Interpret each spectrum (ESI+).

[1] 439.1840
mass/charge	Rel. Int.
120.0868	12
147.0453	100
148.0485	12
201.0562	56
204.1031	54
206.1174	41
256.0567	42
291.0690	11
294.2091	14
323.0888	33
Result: Tentative composition C24H27N2O6+. This scan alone may not settle the call. (p = 0.74). Elutes at 3.6 min.
Fragment ions: m/z 147.0453 C9H7O2+ | m/z 201.0562 C12H9O3+ | m/z 204.1031 C12H14NO2+ | m/z 206.1174 C12H16NO2+

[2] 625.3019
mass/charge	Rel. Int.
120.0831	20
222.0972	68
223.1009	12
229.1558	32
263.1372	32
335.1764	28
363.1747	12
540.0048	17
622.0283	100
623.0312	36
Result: Tentative composition C29H45N4O11+. This scan alone may not settle the call. Elutes at 3.7 min.

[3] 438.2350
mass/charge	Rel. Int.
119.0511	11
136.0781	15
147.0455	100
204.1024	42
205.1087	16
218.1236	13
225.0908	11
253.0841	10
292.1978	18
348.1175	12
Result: [M+H]+ of C25H31N3O4; a weak lead is Dicoumaroyl Spermidine, O=C(C=Cc1ccc(O)cc1)NCCCCNCCCNC(=O)C=Cc1ccc(O)cc1 or something close to it. This scan alone may not settle the call. (p = 0.69). Elutes at 3.8 min.
Candidates for C25H31N3O4 [M+H]+, with the chance of each: Dicoumaroyl Spermidine, O=C(C=Cc1ccc(O)cc1)NCCCCNCCCNC(=O)C=Cc1ccc(O)cc1 (0.30) | O=C1CC(c2ccc(O)cc2)NCCCN(C(=O)C=Cc2ccc(O)cc2)CCCCN1 (0.07) | something else (0.63)
Fragment ions: m/z 147.0455 C9H7O2+ | m/z 204.1024 C12H14NO2+

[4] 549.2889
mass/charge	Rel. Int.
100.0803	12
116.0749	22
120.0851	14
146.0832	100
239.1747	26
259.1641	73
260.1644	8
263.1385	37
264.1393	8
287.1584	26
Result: Tentative composition C27H41N4O8+. (p = 0.63). Elutes at 3.7 min.
Fragment ions: m/z 146.0832 C6H12NO3+ | m/z 287.1584 C8H23N4O7+

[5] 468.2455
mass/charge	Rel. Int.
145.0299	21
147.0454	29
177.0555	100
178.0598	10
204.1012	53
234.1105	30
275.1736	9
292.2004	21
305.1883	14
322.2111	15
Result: [M+H]+ of C26H33N3O5; a weak lead is COc1cc(C=CC(=O)NCCCCN(CCCN)C(=O)C=Cc2ccc(O)cc2)ccc1O or something close to it. Class: Cinnamic acids and derivatives. (p = 0.52). Elutes at 3.7 min.
Candidates for C26H33N3O5 [M+H]+, with the chance of each: COc1cc(C=CC(=O)NCCCCN(CCCN)C(=O)C=Cc2ccc(O)cc2)ccc1O (0.12) | COc1cc(C=CC(=O)NCCCCNCCCNC(=O)C=Cc2ccc(O)cc2)ccc1O (0.11) | COc1cc(C=CC(=O)N(CCCCN)CCCNC(=O)C=Cc2ccc(O)cc2)ccc1O (0.10) | COc1cc(C=CC(=O)NCCCNCCCCNC(=O)C=Cc2ccc(O)cc2)ccc1O (0.05) | something else (0.62)
Fragment ions: m/z 145.0299 C9H5O2+ | m/z 147.0454 C9H7O2+ | m/z 177.0555 C10H9O3+ | m/z 234.1105 C8H16N3O5+ | m/z 305.1883 C17H25N2O3+ loss of C9H9NO2

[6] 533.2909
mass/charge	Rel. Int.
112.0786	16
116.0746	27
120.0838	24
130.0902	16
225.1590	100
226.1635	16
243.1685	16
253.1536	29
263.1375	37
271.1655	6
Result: Tentative composition C27H41N4O7+. This scan alone may not settle the call. Elutes at 3.6 min.

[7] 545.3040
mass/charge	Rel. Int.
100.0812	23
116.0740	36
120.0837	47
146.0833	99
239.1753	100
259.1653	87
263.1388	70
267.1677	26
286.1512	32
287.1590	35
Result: No formula scored well. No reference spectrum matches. Elutes at 3.7 min.

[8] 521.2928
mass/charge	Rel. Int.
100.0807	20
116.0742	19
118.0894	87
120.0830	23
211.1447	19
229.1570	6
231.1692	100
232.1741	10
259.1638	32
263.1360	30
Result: Tentative composition C26H41N4O7+. Elutes at 3.7 min.

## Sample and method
Sample origin: Mus musculus
Mass spectrometer: maXis 4G
Run details: treatment: phenylalanocholic, leucocholic and tyrosocholic acid gavage; extract: methanol-water (7:3); time: time point 3; material: feces
Data set: Bile acids gavage experiment
MassIVE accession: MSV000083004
